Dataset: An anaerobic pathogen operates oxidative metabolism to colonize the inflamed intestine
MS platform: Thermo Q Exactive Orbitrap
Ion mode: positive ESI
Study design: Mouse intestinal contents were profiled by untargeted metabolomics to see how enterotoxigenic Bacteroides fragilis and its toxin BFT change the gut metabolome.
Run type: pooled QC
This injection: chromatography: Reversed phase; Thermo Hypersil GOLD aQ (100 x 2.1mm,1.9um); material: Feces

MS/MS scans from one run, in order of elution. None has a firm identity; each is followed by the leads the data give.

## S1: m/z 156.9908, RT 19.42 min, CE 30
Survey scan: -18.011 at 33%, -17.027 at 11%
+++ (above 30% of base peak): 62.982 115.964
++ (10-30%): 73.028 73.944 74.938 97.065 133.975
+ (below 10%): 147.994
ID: Reads as inorganic or metal-containing ion.

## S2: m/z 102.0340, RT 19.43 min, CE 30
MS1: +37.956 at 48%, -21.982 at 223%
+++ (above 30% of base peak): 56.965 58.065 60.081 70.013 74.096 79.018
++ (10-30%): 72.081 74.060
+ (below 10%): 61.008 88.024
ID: No formula scored well. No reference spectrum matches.

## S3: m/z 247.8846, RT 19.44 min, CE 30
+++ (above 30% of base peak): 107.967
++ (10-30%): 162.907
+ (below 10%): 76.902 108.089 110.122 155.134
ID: Reads as inorganic or metal-containing ion.

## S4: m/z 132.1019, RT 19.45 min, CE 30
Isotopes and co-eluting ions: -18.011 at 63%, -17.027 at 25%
+++ (above 30% of base peak): 57.981 72.081 [C4H10N+] 73.028 [C3H5O2+]
ID: Likely formula C6H13NO2 ([M+H]+, ion C6H14NO2+).

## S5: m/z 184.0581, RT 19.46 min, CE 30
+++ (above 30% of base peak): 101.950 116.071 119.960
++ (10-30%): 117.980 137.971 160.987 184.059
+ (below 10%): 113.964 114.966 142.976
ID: Reads as inorganic or metal-containing ion. The spectrum may be mixed.

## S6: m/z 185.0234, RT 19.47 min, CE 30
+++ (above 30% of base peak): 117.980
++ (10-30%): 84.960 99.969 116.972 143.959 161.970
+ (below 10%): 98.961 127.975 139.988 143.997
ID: Reads as inorganic or metal-containing ion. A better scan would help confirm this. The spectrum may be mixed.

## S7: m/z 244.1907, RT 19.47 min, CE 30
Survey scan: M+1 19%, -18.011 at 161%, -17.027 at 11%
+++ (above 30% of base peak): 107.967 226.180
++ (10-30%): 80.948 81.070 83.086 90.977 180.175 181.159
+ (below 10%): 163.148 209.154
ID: Likely formula C13H25NO3 ([M+H]+, ion C13H26NO3+). Some main peaks are unassigned, so the spectrum may be mixed.

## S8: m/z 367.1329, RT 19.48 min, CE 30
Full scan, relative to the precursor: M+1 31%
+++ (above 30% of base peak): 197.060 [C13H9O2+] 367.133 [C25H19O3+ precursor]
+ (below 10%): 83.937 116.110 254.119 312.071
ID: [M+H]+ of C25H18O3; best candidate, uncertain: bis(4-phenoxyphenyl)methanone, O=C(c1ccc(Oc2ccccc2)cc1)c1ccc(Oc2ccccc2)cc1.
Possible structures for C25H18O3 [M+H]+ (probability): bis(4-phenoxyphenyl)methanone, O=C(c1ccc(Oc2ccccc2)cc1)c1ccc(Oc2ccccc2)cc1: 56%; something else: 44%

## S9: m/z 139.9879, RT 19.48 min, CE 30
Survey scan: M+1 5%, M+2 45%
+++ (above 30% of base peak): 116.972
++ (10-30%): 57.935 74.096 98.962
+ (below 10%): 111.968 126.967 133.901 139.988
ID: Reads as inorganic or metal-containing ion. A better scan would help confirm this.

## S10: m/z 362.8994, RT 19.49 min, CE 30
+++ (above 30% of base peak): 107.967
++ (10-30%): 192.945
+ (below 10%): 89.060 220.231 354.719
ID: Reads as salt cluster ion (N4O12Na5+).

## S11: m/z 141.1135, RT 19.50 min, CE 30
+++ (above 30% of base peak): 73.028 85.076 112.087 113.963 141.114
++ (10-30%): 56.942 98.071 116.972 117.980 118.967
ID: Composition C6H13N4+; not identified further. Some main peaks are unassigned, so the spectrum may be mixed. The spectrum may be mixed.

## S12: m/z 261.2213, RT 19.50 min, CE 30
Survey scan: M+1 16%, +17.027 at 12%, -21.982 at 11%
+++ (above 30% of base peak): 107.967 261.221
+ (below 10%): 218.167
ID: Composition C18H29O+; not identified further. Possibly formed in the source.

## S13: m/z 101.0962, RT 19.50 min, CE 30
+++ (above 30% of base peak): 55.055 [C4H7+] 59.049 [C3H7O+] 59.930 83.086 [C6H11+]
++ (10-30%): 56.965 57.070 [C4H9+] 70.013 79.018 89.002 101.096 [C6H13O+ precursor]
ID: Likely formula C6H12O ([M+H]+, ion C6H13O+). The spectrum may be mixed.
Possible structures for C6H12O [M+H]+ (probability): Methyl isobutyl ketone, CC(=O)CC(C)C: 34%; 3-Hexen-1-ol, CCC=CCCO: 3%; Ethyl isopropyl ketone, CCC(=O)C(C)C: 3%; something else: 60%

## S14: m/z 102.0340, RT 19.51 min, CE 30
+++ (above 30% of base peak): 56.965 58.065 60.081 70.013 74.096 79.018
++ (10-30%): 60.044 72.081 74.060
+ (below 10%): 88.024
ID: No formula scored well. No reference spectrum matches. The spectrum may be mixed.

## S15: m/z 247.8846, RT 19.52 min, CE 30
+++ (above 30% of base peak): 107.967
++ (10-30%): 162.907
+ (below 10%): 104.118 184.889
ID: Reads as inorganic or metal-containing ion. A better scan would help confirm this.

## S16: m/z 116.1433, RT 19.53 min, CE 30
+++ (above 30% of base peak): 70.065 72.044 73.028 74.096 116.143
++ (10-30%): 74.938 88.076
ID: Tentative composition C7H18N+. The spectrum may be mixed.

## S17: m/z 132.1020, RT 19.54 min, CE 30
+++ (above 30% of base peak): 72.081 [C4H10N+] 86.097 [C5H12N+] 115.075 [C6H11O2+]
ID: Likely formula C6H13NO2 ([M+H]+, ion C6H14NO2+). The spectrum may be mixed.
Possible structures for C6H13NO2 [M+H]+ (probability): (1-amino-2-methylpropyl) acetate, CC(=O)OC(N)C(C)C: 14%; 5-amino-3-hydroxy-4-methylpentan-2-one, CC(=O)C(O)C(C)CN: 6%; 2-aminobutyl acetate, CCC(N)COC(C)=O: 5%; something else: 75%

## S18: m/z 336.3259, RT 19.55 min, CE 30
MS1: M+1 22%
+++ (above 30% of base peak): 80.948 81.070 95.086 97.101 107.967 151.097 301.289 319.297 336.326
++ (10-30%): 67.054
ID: Tentative composition C22H42NO+.

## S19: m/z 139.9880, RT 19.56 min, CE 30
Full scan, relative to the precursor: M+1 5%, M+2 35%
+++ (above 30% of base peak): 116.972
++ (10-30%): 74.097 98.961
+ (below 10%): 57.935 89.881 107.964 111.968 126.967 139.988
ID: Reads as nickel adduct ion (NiC4H6N2+).

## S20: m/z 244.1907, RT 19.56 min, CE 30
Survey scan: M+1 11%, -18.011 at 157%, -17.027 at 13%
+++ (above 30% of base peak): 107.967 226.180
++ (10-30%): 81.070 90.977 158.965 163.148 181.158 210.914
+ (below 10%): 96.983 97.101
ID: Likely formula C13H25NO3 ([M+H]+, ion C13H26NO3+). Some main peaks are unassigned, so the spectrum may be mixed.

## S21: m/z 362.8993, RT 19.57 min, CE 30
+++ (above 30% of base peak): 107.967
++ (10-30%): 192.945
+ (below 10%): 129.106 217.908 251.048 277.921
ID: Reads as salt cluster ion (N4O12Na5+).

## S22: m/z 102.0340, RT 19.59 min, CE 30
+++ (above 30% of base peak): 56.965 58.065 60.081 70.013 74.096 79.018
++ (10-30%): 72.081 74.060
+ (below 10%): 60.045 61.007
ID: No formula scored well. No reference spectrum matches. The spectrum may be mixed.

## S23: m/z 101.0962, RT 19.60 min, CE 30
+++ (above 30% of base peak): 55.055 [C4H7+] 59.049 [C3H7O+] 83.086 [C6H11+] 89.002
++ (10-30%): 56.965 56.998 57.070 [C4H9+] 59.930 101.096 [C6H13O+ precursor]
ID: Likely formula C6H12O ([M+H]+, ion C6H13O+). The spectrum may be mixed.
Possible structures for C6H12O [M+H]+ (probability): Methyl isobutyl ketone, CC(=O)CC(C)C: 34%; 3-Hexen-1-ol, CCC=CCCO: 3%; Ethyl isopropyl ketone, CCC(=O)C(C)C: 3%; something else: 60%

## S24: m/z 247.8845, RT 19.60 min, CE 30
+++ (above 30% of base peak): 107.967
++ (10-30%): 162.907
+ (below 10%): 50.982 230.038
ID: Reads as inorganic or metal-containing ion.

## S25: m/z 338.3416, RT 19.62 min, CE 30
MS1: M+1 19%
+++ (above 30% of base peak): 338.342 [C22H44NO+ precursor]
++ (10-30%): 57.070 [C4H9+] 69.070 [C5H9+] 71.086 [C5H11+] 83.086 [C6H11+] 95.086 [C7H11+] 97.101 [C7H13+] 107.967 303.304 [C22H39+] 321.313
ID: Tentatively the lipid FA 22:1 amide (C22H43NO, [M+H]+).

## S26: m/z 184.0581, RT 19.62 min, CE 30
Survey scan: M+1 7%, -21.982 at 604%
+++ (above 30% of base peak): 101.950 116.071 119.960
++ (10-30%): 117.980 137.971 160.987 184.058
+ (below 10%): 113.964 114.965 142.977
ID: Reads as inorganic or metal-containing ion.

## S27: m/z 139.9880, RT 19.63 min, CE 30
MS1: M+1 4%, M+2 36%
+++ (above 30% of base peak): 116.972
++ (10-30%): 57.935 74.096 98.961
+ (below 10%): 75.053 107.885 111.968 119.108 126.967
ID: Reads as nickel adduct ion (NiC4H6N2+).

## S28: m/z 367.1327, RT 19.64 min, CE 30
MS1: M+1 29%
+++ (above 30% of base peak): 197.060 [C13H9O2+] 367.133 [C25H19O3+ precursor]
+ (below 10%): 107.967 141.070 208.977 229.001 334.682
ID: Tentative composition C25H19O3+. Class: Benzene and substituted derivatives.
Possible structures for C25H18O3 [M+H]+ (probability): bis(4-phenoxyphenyl)methanone, O=C(c1ccc(Oc2ccccc2)cc1)c1ccc(Oc2ccccc2)cc1: 22%; something else: 78%

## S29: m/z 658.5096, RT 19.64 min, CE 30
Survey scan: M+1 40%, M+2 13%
+++ (above 30% of base peak): 89.060 [C4H9O2+] 133.086 [C6H13O3+] 459.280 [C20H43O11+]
++ (10-30%): 177.112 [C8H17O4+]
+ (below 10%): 87.044 [C4H7O2+] 107.967 354.794 371.232
ID: Likely formula C33H68O11 ([M+NH4]+, ion C33H72NO11+).
Possible structures for C33H68O11 [M+NH4]+ (probability): C13-Alcohol-10-ethoxylate, CCCCCCCCCCCCCOCCOCCOCCOCCOCCOCCOCCOCCOCCOCCO: 23%; CCCCCCCCCCCC(C)OCCOCCOCCOCCOCCOCCOCCOCCOCCOCCO: 20%; CC(C)CCCCCCCCCCOCCOCCOCCOCCOCCOCCOCCOCCOCCOCCO: 5%; something else: 52%

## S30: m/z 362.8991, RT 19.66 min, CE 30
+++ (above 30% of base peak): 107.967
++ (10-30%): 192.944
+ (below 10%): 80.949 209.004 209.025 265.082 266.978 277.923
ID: Reads as salt cluster ion (N4O12Na5+).

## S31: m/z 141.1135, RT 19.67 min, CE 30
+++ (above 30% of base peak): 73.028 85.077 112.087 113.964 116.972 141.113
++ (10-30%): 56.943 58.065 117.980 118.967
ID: Composition C6H13N4+; not identified further. Some main peaks are unassigned, so the spectrum may be mixed. The spectrum may be mixed.

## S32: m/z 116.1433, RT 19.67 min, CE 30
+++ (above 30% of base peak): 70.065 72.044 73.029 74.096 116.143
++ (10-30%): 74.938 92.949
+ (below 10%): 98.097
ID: Tentative composition C7H18N+. The spectrum may be mixed.

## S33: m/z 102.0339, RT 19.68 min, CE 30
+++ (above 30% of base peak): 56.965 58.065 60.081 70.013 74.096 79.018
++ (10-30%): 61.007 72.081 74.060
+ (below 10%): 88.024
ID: No formula scored well. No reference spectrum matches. The spectrum may be mixed.

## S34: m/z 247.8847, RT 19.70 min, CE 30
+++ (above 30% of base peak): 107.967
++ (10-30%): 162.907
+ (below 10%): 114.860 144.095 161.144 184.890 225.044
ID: Reads as inorganic or metal-containing ion.
